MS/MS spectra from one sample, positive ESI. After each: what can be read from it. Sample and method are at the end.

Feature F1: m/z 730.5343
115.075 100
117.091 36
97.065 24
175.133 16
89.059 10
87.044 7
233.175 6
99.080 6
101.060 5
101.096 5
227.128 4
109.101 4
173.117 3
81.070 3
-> By mass alone: 117.091 C6H13O2+, 115.075 C6H11O2+, 101.060 C5H9O2+, 99.080 C6H11O+, 97.065 C6H9O+, 89.059 C4H9O2+, 87.044 C4H7O2+. RT = 5.7 min

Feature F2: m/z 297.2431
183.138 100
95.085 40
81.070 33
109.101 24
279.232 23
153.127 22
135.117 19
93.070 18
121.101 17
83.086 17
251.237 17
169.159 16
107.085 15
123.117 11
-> Ion formula probably C18H33O3+. This scan alone may not settle the call. Confidence 0.85. RT = 6.4 min.
Peaks: m/z 279.232 C18H31O2+ loss of H2O; m/z 251.237 C17H31O+ loss of CH2O2; m/z 183.138 C11H19O2+; m/z 169.159 C11H21O+; m/z 153.127 C10H17O+; m/z 135.117 C10H15+; m/z 123.117 C9H15+; m/z 121.101 C9H13+; m/z 109.101 C8H13+; m/z 107.085 C8H11+; m/z 95.085 C7H11+; m/z 93.070 C7H9+; m/z 83.086 C6H11+; m/z 81.070 C6H9+

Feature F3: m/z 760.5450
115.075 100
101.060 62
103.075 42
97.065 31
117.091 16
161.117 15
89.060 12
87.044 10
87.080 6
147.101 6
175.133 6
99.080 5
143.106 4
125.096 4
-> By mass alone: 161.117 C8H17O3+, 147.101 C7H15O3+, 117.091 C6H13O2+, 115.075 C6H11O2+, 103.075 C5H11O2+, 101.060 C5H9O2+, 97.065 C6H9O+, 89.060 C4H9O2+, 87.080 C5H11O+, 87.044 C4H7O2+. RT = 5.3 min

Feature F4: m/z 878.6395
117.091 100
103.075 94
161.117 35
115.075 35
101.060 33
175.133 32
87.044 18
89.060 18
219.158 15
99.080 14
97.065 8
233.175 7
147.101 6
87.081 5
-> By mass alone: 161.117 C8H17O3+, 147.101 C7H15O3+, 117.091 C6H13O2+, 115.075 C6H11O2+, 103.075 C5H11O2+, 101.060 C5H9O2+, 99.080 C6H11O+, 97.065 C6H9O+, 89.060 C4H9O2+, 87.081 C5H11O+, 87.044 C4H7O2+. Possible markers: 89.060 (polyethylene glycol unit). RT = 5.6 min

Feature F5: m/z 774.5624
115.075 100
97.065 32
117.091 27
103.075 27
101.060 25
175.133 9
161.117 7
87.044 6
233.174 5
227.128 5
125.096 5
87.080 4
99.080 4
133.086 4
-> By mass alone: 161.117 C8H17O3+, 117.091 C6H13O2+, 115.075 C6H11O2+, 103.075 C5H11O2+, 101.060 C5H9O2+, 97.065 C6H9O+, 87.044 C4H7O2+. RT = 5.6 min

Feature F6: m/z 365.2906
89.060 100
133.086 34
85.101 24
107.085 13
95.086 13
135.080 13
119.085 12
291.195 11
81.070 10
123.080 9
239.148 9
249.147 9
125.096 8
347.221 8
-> Likely formula C19H40O6 ([M+H]+, ion C19H41O6+). Confidence 0.90. RT = 5.5 min.
Peaks: m/z 239.148 C10H23O6+; m/z 135.080 C9H11O+; m/z 133.086 C6H13O3+; m/z 125.096 C8H13O+; m/z 123.080 C8H11O+; m/z 119.085 C9H11+; m/z 107.085 C8H11+; m/z 95.086 C7H11+; m/z 89.060 C4H9O2+; m/z 85.101 C6H13+; m/z 81.070 C6H9+
Possible structures for C19H40O6 [M+H]+ (probability): 3,6,9,12,15-Pentaoxatetracosan-1-ol, CCCCCCCCCOCCOCCOCCOCCOCCO 0.38; none of these 0.62

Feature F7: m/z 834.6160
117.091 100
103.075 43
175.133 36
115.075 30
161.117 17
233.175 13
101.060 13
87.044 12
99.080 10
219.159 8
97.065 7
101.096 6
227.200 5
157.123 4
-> Ion formula probably C41H88NO15+. Confidence 0.54. RT = 5.7 min.
Peaks: m/z 233.175 C12H25O4+; m/z 227.200 C14H27O2+; m/z 219.159 C11H23O4+; m/z 175.133 C9H19O3+; m/z 161.117 C8H17O3+; m/z 117.091 C6H13O2+; m/z 115.075 C6H11O2+; m/z 103.075 C5H11O2+; m/z 101.096 C6H13O+; m/z 101.060 C5H9O2+; m/z 99.080 C6H11O+; m/z 97.065 C6H9O+; m/z 87.044 C4H7O2+
Possible structures for C41H84O15 [M+NH4]+ (probability): CCOCC(O)COC(C)COC(C)COC(C)COC(C)COC(C)COC(C)COC(C)COC(C)COC(C)COC(C)COC(C)COC(C)CO 0.09; CC(O)COC(C)COC(C)COC(C)COC(C)COC(C)COC(C)COC(C)COC(C)COC(C)COC(C)COC(C)COC(C)COCCO (in silico) 0.09; none of these 0.82

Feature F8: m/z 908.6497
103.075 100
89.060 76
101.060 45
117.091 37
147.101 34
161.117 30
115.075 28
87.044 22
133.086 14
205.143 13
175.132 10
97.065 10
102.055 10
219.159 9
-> By mass alone: 161.117 C8H17O3+, 147.101 C7H15O3+, 133.086 C6H13O3+, 117.091 C6H13O2+, 115.075 C6H11O2+, 103.075 C5H11O2+, 102.055 C4H8NO2+, 101.060 C5H9O2+, 97.065 C6H9O+, 89.060 C4H9O2+, 87.044 C4H7O2+. Possible markers: 89.060 (polyethylene glycol unit). RT = 5.4 min

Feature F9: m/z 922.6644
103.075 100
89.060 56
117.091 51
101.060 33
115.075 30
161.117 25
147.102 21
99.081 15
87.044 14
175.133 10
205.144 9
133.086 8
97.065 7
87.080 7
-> By mass alone: 147.102 C7H15O3+, 133.086 C6H13O3+, 117.091 C6H13O2+, 115.075 C6H11O2+, 103.075 C5H11O2+, 101.060 C5H9O2+, 99.081 C6H11O+, 97.065 C6H9O+, 89.060 C4H9O2+, 87.080 C5H11O+, 87.044 C4H7O2+. Possible markers: 89.060 (polyethylene glycol unit). RT = 5.7 min

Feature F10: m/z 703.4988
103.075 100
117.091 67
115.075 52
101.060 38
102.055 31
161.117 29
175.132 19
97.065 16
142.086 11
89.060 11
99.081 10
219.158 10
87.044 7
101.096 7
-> By mass alone: 161.117 C8H17O3+, 142.086 C7H12NO2+, 117.091 C6H13O2+, 115.075 C6H11O2+, 103.075 C5H11O2+, 102.055 C4H8NO2+, 101.096 C6H13O+, 101.060 C5H9O2+, 99.081 C6H11O+, 97.065 C6H9O+, 89.060 C4H9O2+, 87.044 C4H7O2+. RT = 5.0 min

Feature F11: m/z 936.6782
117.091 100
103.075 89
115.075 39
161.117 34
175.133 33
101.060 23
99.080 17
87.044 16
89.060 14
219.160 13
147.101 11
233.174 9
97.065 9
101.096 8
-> By mass alone: 161.117 C8H17O3+, 147.101 C7H15O3+, 117.091 C6H13O2+, 115.075 C6H11O2+, 103.075 C5H11O2+, 101.096 C6H13O+, 101.060 C5H9O2+, 99.080 C6H11O+, 97.065 C6H9O+, 89.060 C4H9O2+, 87.044 C4H7O2+. RT = 5.9 min

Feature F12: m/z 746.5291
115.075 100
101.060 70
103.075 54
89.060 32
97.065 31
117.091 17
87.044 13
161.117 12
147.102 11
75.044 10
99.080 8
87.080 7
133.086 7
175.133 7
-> By mass alone: 161.117 C8H17O3+, 147.102 C7H15O3+, 133.086 C6H13O3+, 117.091 C6H13O2+, 115.075 C6H11O2+, 103.075 C5H11O2+, 101.060 C5H9O2+, 99.080 C6H11O+, 97.065 C6H9O+, 89.060 C4H9O2+, 87.080 C5H11O+, 87.044 C4H7O2+, 75.044 C3H7O2+. Possible markers: 89.060 (polyethylene glycol unit). RT = 5.0 min

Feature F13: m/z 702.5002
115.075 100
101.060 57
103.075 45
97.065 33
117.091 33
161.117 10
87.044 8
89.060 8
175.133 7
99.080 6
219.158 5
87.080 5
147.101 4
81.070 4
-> Ion formula probably C34H72NO13+. The call may need more than this one scan. Confidence 0.60. RT = 5.0 min.
Peaks: m/z 219.158 C11H23O4+; m/z 175.133 C9H19O3+; m/z 161.117 C8H17O3+; m/z 147.101 C7H15O3+; m/z 117.091 C6H13O2+; m/z 115.075 C6H11O2+; m/z 103.075 C5H11O2+; m/z 101.060 C5H9O2+; m/z 99.080 C6H11O+; m/z 97.065 C6H9O+; m/z 89.060 C4H9O2+; m/z 87.080 C5H11O+; m/z 87.044 C4H7O2+; m/z 81.070 C6H9+

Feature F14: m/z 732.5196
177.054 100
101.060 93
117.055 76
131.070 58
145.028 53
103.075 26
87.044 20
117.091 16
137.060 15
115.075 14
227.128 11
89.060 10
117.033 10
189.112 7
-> By mass alone: 131.070 C6H11O3+, 117.091 C6H13O2+, 117.055 C5H9O3+, 115.075 C6H11O2+, 103.075 C5H11O2+, 101.060 C5H9O2+, 89.060 C4H9O2+, 87.044 C4H7O2+. Formula candidates: C46H70NO6+ 0.50; C39H75NO9P+ 0.09. RT = 5.2 min

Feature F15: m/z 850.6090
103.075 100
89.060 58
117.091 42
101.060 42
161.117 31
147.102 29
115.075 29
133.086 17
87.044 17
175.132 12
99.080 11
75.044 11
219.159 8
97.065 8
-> Ion formula probably C41H88NO16+. Confidence 0.64. RT = 5.1 min.
Peaks: m/z 219.159 C11H23O4+; m/z 175.132 C9H19O3+; m/z 161.117 C8H17O3+; m/z 147.102 C7H15O3+; m/z 133.086 C6H13O3+; m/z 117.091 C6H13O2+; m/z 115.075 C6H11O2+; m/z 103.075 C5H11O2+; m/z 101.060 C5H9O2+; m/z 99.080 C6H11O+; m/z 97.065 C6H9O+; m/z 89.060 C4H9O2+; m/z 87.044 C4H7O2+; m/z 75.044 C3H7O2+

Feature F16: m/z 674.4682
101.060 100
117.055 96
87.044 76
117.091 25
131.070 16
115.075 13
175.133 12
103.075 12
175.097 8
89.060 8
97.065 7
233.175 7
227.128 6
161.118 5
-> Likely formula C32H64O13 ([M+NH4]+, ion C32H68NO13+). This scan alone may not settle the call. Confidence 0.81. RT = 5.0 min.
Peaks: m/z 233.175 C12H25O4+; m/z 227.128 C12H19O4+; m/z 175.133 C9H19O3+; m/z 175.097 C8H15O4+; m/z 161.118 C8H17O3+; m/z 131.070 C6H11O3+; m/z 117.091 C6H13O2+; m/z 117.055 C5H9O3+; m/z 115.075 C6H11O2+; m/z 103.075 C5H11O2+; m/z 101.060 C5H9O2+; m/z 97.065 C6H9O+; m/z 89.060 C4H9O2+; m/z 87.044 C4H7O2+

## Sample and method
Organism listed for the study: Homo sapiens
Mass spectrometer: Q Exactive
Setting: house
Extract: ethanol
Material: surface swab
Study: Homechem LCMS data
MassIVE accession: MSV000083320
